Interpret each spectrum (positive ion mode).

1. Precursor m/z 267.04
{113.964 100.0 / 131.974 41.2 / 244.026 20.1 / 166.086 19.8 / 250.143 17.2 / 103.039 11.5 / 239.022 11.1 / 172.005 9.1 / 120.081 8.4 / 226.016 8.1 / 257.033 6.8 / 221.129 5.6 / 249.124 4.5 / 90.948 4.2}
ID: Likely iron adduct ion: FeC8H16N2O3Na+. A better scan would help confirm this. Retention 125 s.

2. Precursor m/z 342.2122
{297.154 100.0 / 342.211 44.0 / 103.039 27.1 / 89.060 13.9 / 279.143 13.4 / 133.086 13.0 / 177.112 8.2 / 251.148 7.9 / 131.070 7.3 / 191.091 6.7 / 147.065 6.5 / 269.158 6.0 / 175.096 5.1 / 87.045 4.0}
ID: By mass alone: 131.070 C6H11O3+, 103.039 C4H7O3+, 89.060 C4H9O2+. No formula scored well. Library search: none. Retention 129 s.

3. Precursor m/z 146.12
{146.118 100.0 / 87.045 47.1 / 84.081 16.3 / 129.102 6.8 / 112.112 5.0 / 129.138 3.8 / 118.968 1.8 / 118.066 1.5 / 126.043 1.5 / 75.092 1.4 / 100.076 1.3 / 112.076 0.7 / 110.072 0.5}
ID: By mass alone: 87.045 C4H7O2+, 84.081 C5H10N+. Often a marker: 84.081 (lysine or pipecolate immonium); isomers are possible. No formula scored well. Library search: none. Retention 131 s.

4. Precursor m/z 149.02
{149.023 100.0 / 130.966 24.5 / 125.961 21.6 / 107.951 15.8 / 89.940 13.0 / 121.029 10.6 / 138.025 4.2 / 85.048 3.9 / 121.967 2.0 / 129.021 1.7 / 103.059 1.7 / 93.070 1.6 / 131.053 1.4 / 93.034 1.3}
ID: Likely inorganic or metal-containing ion. Retention 124 s.

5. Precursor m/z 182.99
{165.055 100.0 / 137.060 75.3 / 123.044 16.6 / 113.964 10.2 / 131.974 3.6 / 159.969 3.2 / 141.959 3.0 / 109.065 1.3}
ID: Likely inorganic or metal-containing ion. A better scan would help confirm this. Retention 132 s.

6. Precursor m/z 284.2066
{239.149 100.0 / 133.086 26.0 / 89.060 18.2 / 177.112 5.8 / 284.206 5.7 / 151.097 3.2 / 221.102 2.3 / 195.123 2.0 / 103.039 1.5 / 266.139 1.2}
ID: No formula scored well. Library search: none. Retention 127 s.

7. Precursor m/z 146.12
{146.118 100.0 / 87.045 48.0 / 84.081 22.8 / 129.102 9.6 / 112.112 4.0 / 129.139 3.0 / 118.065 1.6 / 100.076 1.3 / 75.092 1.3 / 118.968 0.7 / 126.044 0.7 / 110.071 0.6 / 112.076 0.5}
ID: By mass alone: 87.045 C4H7O2+, 84.081 C5H10N+. Often a marker: 84.081 (lysine or pipecolate immonium); isomers are possible. No formula scored well. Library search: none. Retention 137 s.

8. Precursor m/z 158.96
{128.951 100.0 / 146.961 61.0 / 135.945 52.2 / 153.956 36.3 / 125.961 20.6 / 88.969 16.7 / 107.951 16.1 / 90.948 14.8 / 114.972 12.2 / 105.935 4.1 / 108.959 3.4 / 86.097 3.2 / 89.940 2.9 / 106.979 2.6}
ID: Likely inorganic or metal-containing ion. Retention 132 s.

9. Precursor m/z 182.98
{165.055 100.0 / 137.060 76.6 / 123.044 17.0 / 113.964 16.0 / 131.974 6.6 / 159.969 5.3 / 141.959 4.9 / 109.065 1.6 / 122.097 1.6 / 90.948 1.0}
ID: Likely inorganic or metal-containing ion. A better scan would help confirm this. Retention 126 s.

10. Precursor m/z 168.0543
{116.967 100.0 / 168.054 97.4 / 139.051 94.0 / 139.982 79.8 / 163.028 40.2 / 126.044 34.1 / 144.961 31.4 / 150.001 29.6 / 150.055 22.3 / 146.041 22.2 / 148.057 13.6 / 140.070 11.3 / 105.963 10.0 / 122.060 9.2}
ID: No formula scored well. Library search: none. Retention 129 s.

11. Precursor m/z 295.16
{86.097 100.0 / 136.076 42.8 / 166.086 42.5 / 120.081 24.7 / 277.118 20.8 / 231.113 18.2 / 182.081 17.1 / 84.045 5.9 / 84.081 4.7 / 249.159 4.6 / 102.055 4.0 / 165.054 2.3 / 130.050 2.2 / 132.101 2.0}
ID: By mass alone: 120.081 C8H10N+, 86.097 C5H12N+, 84.045 C4H6NO+. Often a marker: 120.081 (phenylalanine immonium), 86.097 (leucine or isoleucine immonium); isomers are possible. No formula scored well. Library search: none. Retention 136 s.

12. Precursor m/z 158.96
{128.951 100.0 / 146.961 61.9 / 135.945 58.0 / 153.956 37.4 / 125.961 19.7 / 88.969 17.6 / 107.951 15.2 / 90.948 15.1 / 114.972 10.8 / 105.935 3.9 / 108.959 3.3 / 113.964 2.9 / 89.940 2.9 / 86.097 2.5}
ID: Likely inorganic or metal-containing ion. Retention 125 s.

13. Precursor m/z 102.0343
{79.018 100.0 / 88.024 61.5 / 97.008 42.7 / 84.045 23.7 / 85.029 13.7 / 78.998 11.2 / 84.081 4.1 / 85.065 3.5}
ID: No formula scored well. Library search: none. Retention 136 s.

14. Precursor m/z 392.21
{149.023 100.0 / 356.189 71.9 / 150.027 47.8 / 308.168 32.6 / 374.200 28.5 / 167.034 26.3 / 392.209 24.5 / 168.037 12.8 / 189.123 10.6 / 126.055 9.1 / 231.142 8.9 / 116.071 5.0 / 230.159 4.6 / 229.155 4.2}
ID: By mass alone: 116.071 C5H10NO2+. No formula scored well. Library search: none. Retention 130 s.

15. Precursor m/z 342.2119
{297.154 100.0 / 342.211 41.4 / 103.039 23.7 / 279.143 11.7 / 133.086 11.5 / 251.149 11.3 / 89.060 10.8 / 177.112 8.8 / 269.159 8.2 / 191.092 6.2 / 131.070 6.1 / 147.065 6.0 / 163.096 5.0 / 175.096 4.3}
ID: By mass alone: 133.086 C6H13O3+, 103.039 C4H7O3+, 89.060 C4H9O2+. No formula scored well. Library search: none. Retention 123 s.

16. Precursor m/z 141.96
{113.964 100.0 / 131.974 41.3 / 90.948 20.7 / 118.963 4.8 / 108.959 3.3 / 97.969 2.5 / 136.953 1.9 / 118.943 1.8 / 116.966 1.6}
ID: Likely inorganic or metal-containing ion. Retention 132 s.

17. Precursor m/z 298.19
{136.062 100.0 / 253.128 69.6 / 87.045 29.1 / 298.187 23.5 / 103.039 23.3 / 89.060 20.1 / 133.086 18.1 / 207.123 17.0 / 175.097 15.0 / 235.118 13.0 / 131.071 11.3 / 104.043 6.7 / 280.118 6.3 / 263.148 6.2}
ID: By mass alone: 89.060 C4H9O2+, 87.045 C4H7O2+. Often a marker: 89.060 (polyethylene glycol unit); isomers are possible. No formula scored well. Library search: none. Retention 131 s.

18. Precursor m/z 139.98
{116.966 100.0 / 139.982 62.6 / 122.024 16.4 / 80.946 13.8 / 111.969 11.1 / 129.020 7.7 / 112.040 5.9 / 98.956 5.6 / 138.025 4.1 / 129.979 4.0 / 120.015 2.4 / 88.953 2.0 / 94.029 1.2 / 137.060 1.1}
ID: Likely inorganic or metal-containing ion. Retention 125 s.

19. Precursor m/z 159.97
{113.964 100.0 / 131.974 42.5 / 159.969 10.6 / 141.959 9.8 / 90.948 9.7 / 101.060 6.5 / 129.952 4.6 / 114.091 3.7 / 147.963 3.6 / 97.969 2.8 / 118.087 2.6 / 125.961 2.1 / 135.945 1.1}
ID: Likely inorganic or metal-containing ion. Retention 122 s.

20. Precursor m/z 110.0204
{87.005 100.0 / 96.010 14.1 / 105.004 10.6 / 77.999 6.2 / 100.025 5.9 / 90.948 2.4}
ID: Likely magnesium adduct ion: MgC2H4N3O+. Retention 127 s.

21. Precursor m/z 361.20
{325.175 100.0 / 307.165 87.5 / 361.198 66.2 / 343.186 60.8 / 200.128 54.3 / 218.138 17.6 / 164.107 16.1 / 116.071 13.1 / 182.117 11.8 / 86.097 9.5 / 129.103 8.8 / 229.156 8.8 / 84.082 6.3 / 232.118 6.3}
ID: By mass alone: 164.107 C10H14NO+, 129.103 C6H13N2O+, 116.071 C5H10NO2+, 86.097 C5H12N+, 84.082 C5H10N+. No formula scored well. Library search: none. Retention 133 s.

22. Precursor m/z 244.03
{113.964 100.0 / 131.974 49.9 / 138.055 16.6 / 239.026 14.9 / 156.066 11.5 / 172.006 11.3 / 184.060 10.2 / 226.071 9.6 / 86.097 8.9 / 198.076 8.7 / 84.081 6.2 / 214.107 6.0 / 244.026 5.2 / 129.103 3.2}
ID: No formula scored well. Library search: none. Retention 128 s.

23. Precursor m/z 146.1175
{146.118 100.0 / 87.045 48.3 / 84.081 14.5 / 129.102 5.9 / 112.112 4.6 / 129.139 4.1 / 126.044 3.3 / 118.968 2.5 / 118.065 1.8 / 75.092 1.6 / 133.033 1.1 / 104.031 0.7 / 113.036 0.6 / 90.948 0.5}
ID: By mass alone: 112.112 C7H14N+, 87.045 C4H7O2+, 84.081 C5H10N+. Often a marker: 84.081 (lysine or pipecolate immonium); isomers are possible. No formula scored well. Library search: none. Retention 124 s.

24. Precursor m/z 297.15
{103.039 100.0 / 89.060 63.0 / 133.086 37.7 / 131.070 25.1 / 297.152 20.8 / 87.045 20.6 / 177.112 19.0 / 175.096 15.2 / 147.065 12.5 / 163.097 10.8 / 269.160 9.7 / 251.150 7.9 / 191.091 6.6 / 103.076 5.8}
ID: Likely magnesium adduct ion: MgC10H24N3O4Na+. Retention 125 s.

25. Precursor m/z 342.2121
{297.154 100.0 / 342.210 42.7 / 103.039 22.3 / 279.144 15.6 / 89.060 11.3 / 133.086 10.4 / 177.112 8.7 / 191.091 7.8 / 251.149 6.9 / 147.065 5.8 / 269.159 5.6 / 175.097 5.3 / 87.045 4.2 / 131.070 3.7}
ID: By mass alone: 103.039 C4H7O3+, 89.060 C4H9O2+. No formula scored well. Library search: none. Retention 135 s.

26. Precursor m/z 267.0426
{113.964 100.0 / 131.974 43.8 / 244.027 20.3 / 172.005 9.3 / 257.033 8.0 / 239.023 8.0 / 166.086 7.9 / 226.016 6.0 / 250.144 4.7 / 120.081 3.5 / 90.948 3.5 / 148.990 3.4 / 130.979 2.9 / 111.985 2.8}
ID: No formula scored well. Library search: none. Retention 131 s.

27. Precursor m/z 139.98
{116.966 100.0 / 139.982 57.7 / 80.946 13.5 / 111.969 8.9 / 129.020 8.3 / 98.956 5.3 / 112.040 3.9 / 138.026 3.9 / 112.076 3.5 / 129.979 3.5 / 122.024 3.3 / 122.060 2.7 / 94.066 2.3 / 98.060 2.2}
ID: Likely inorganic or metal-containing ion. Retention 131 s.

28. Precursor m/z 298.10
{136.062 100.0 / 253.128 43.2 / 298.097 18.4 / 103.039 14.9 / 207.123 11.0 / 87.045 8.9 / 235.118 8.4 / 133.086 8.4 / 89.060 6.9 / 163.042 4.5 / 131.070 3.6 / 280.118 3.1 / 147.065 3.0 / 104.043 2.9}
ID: By mass alone: 103.039 C4H7O3+, 89.060 C4H9O2+, 87.045 C4H7O2+. No formula scored well. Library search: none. Retention 126 s.

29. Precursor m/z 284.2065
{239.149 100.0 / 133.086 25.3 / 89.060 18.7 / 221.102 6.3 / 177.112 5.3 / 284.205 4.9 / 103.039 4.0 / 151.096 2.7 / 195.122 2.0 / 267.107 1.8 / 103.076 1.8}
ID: No formula scored well. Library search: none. Retention 121 s.

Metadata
Source: Homo sapiens
Acquired on: Q Exactive
Study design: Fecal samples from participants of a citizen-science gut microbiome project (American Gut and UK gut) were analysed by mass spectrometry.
Material: feces
Method: Q Exactive
Project: AMG SeedGrant
